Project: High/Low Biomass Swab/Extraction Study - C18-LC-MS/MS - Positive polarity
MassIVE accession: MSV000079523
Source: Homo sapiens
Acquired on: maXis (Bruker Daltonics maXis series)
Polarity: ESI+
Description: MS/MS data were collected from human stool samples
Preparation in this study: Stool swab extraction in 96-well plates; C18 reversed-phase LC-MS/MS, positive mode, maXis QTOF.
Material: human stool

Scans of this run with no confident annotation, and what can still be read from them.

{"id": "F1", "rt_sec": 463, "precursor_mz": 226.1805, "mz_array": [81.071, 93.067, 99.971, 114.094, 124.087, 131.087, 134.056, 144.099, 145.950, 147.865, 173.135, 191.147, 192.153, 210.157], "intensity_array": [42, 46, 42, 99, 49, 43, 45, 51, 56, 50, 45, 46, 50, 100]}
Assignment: Ion formula C13H24NO2+; adduct and structure open. A better scan would help confirm this. Much of the strong signal is not assigned to this ion.

{"id": "F2", "rt_sec": 466, "precursor_mz": 298.2734, "mz_array": [83.088, 96.087, 97.103, 103.076, 123.116, 131.105, 221.223, 239.238, 239.264, 240.241, 257.248, 258.250, 259.260, 275.256], "intensity_array": [6, 6, 9, 9, 10, 6, 5, 29, 7, 11, 100, 12, 6, 12], "ion": ["", "", "", "C5H11O2+", "C9H15+", "", "", "C16H31O+ (C2H5NO lost)", "", "", "C16H33O2+ (C2H3N lost)", "", "", ""]}
Assignment: Ion formula probably C18H36NO2+. A better scan would help confirm this. Estimated probability 0.88.

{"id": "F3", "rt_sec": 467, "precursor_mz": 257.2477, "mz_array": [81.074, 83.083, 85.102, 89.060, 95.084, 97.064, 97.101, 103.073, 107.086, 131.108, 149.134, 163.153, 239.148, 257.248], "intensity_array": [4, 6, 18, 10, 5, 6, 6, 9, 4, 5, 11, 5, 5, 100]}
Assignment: Ion formula C16H33O2+; adduct and structure open.

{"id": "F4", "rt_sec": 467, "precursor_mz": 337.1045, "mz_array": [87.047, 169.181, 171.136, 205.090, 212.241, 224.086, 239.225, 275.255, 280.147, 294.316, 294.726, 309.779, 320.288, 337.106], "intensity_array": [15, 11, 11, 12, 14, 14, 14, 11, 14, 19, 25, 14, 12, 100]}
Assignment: Ion formula probably C18H18NaO5+. Another ion of the same compound would help confirm this. Much of the strong signal is not assigned to this ion.

{"id": "F5", "rt_sec": 470, "precursor_mz": 384.3462, "mz_array": [95.088, 109.102, 111.116, 113.981, 139.114, 156.008, 205.201, 223.220, 268.272, 321.315, 338.341, 338.405, 339.346, 340.349], "intensity_array": [9, 14, 21, 11, 8, 8, 8, 10, 8, 13, 100, 8, 42, 14], "ion": ["", "C8H13+", "C8H15+", "", "", "", "", "", "", "C22H41O+ (CH5NO2 lost)", "C22H44NO+ (CH2O2 lost)", "", "", ""]}
Assignment: Ion formula probably C23H46NO3+. Estimated probability 0.63.

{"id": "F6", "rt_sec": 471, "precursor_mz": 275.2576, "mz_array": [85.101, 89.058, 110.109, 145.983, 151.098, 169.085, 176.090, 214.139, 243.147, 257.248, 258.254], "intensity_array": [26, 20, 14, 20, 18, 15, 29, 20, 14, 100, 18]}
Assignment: Precursor loses H2O to 257.248. Formula candidates: C16H35O3+ (score 0.76, explains 42%). Top candidate: [M+H]+ of C16H34O3. Under C16H35O3+: fragment formulas: 257.248 C16H33O2+, 85.101 C6H13+. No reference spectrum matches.

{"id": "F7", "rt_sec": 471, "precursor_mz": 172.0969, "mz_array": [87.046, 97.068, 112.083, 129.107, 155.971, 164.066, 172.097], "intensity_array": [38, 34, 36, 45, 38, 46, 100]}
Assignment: Ion formula probably C8H14NO3+. A better scan would help confirm this.

{"id": "F8", "rt_sec": 471, "precursor_mz": 190.1075, "mz_array": [87.043, 97.989, 130.085, 134.058, 149.084, 150.066, 166.110, 176.109, 190.108], "intensity_array": [72, 25, 97, 4, 49, 15, 10, 53, 100], "ion": ["C4H7O2+", "", "C6H12NO2+ (C2H4O2 lost)", "", "", "", "", "", "C8H16NO4+ (precursor)"]}
Assignment: Ion formula probably C8H16NO4+. Estimated probability 0.65.

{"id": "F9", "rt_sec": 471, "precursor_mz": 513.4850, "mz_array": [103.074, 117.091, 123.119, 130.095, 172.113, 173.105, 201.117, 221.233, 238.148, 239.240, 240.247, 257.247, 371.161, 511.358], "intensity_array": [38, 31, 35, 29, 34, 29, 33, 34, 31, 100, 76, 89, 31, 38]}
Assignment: Ion formula probably C32H65O4+. A better scan would help confirm this. Much of the strong signal is not assigned to this ion.

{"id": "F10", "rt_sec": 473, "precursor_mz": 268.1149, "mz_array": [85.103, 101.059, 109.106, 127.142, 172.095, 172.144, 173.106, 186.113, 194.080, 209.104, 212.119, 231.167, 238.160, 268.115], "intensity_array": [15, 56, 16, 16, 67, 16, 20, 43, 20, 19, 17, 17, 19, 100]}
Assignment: Small ions: 85.103 C6H13+. No confident formula. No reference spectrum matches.

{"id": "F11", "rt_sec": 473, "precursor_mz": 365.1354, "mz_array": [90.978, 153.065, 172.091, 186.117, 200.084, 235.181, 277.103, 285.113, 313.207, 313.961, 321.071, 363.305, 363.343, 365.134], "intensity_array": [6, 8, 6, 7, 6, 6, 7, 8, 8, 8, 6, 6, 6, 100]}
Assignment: Ion formula probably C20H22NaO5+. Another ion of the same compound would help confirm this.

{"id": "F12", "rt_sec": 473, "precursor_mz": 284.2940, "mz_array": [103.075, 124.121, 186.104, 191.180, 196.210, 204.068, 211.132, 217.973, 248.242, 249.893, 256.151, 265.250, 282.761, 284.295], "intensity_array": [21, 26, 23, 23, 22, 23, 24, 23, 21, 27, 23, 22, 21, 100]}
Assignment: Ion formula probably C18H38NO+. A better scan would help confirm this. Much of the strong signal is not assigned to this ion.

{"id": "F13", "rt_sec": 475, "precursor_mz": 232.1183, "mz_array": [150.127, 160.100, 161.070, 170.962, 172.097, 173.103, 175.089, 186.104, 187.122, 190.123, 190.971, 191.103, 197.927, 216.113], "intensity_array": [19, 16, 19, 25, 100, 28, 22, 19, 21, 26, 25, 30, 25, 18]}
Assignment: Ion formula probably C10H18NO5+. Another ion of the same compound would help confirm this.

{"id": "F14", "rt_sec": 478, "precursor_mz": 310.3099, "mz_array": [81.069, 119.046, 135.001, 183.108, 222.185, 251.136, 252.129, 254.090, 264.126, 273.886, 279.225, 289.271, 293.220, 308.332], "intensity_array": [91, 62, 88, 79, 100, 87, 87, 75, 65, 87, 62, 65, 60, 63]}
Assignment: Ion formula probably C20H40NO+. A better scan would help confirm this. Much of the strong signal is not assigned to this ion.

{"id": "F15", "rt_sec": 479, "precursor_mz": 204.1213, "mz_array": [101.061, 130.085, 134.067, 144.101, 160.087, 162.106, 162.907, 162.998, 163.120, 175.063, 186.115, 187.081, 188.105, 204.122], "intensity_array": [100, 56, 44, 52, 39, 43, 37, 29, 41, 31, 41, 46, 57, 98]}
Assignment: Precursor loses C2H4O2 to 144.101. No confident formula. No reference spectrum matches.

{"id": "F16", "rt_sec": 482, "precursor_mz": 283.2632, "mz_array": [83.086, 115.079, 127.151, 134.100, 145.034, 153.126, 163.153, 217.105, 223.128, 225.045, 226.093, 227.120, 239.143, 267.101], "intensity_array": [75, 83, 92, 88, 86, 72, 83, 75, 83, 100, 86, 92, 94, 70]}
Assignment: Ion formula probably C18H35O2+. Much of the strong signal is not assigned to this ion.

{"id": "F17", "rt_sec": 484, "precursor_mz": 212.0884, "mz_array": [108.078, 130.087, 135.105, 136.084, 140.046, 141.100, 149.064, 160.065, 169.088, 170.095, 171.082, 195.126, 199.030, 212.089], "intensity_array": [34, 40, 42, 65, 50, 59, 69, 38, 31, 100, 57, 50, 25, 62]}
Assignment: Ion formula probably C8H15NNaO4+. Another ion of the same compound would help confirm this.

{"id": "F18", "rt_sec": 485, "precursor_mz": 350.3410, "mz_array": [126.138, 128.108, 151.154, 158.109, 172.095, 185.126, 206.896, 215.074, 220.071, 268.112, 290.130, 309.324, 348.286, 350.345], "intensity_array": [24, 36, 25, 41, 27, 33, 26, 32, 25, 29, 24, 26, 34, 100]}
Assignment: Small ions: 128.108 C7H14NO+. No confident formula. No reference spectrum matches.

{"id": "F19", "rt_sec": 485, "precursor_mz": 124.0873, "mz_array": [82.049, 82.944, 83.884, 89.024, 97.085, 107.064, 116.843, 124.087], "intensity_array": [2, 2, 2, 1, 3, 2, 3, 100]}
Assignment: Ion formula probably C6H10N3+.

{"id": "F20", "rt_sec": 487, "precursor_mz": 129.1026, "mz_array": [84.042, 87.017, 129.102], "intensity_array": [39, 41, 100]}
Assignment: Ion formula probably C6H13N2O+. A better scan would help confirm this.

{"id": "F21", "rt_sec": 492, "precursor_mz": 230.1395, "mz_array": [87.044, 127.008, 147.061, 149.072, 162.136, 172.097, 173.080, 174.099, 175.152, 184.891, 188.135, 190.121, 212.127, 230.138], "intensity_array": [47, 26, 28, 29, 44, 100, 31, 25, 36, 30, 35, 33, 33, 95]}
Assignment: Ion formula probably C11H20NO4+.

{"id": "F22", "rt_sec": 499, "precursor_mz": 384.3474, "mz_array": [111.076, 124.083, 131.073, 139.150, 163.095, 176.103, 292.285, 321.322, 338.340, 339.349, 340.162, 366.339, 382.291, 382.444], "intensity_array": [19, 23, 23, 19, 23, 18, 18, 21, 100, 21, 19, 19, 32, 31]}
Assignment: Ion formula probably C23H46NO3+.

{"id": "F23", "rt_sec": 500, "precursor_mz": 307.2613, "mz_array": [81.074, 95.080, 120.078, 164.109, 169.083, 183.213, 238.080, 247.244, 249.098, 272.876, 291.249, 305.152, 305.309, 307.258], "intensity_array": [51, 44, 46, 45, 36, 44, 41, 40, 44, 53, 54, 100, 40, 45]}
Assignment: Ion formula C18H36NaO2+; adduct and structure open. Another ion of the same compound would help confirm this. Much of the strong signal is not assigned to this ion.

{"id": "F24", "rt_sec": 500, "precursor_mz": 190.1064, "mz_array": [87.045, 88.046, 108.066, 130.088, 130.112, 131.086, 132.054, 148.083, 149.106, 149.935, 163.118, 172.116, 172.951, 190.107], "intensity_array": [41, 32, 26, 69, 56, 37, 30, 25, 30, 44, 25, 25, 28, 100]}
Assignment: Ion formula C8H16NO4+; adduct and structure open. A better scan would help confirm this. Much of the strong signal is not assigned to this ion.

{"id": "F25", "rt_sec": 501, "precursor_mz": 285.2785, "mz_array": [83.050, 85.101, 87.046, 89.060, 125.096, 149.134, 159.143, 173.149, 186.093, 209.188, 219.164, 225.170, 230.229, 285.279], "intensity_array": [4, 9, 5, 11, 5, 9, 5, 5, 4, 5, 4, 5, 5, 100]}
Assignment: Ion formula probably C18H37O2+.

{"id": "F26", "rt_sec": 501, "precursor_mz": 166.0978, "mz_array": [75.938, 83.063, 90.076, 122.085, 122.107, 124.086, 125.084, 126.013, 147.088, 148.088, 149.067, 149.084, 149.147, 166.096], "intensity_array": [8, 9, 6, 7, 7, 55, 18, 9, 6, 5, 6, 8, 8, 100], "ion": ["", "", "", "", "", "C6H10N3+ (C2H2O lost)", "", "", "", "C8H10N3+ (H2O lost)", "", "", "", "C8H12N3O+ (precursor)"]}
Assignment: Ion C8H12N3O+, likely [M+H]+ of C8H11N3O; structure open. A better scan would help confirm this. Estimated probability 0.82.
Chance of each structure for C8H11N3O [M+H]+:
- 0.28 N-(4,6-dimethylpyrimidin-2-yl)acetamide, CC(=O)Nc1nc(C)cc(C)n1
- 0.04 N-(2,4-diaminophenyl)acetamide, CC(=O)Nc1ccc(N)cc1N
- 0.68 other

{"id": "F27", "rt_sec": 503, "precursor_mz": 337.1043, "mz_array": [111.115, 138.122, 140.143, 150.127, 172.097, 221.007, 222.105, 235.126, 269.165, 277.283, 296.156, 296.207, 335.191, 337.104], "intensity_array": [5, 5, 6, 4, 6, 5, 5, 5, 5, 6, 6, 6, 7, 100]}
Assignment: Ion formula C18H18NaO5+; adduct and structure open. Another ion of the same compound would help confirm this.

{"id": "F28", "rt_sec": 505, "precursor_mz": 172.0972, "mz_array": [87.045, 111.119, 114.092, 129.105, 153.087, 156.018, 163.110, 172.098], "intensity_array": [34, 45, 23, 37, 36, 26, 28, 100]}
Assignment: Ion formula probably C8H14NO3+. A better scan would help confirm this.

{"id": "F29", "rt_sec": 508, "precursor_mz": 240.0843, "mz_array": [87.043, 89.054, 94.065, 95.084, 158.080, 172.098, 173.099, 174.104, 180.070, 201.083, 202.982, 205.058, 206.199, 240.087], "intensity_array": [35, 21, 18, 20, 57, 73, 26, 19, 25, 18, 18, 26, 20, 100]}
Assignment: Ion formula probably C9H15NNaO5+. Another ion of the same compound would help confirm this.
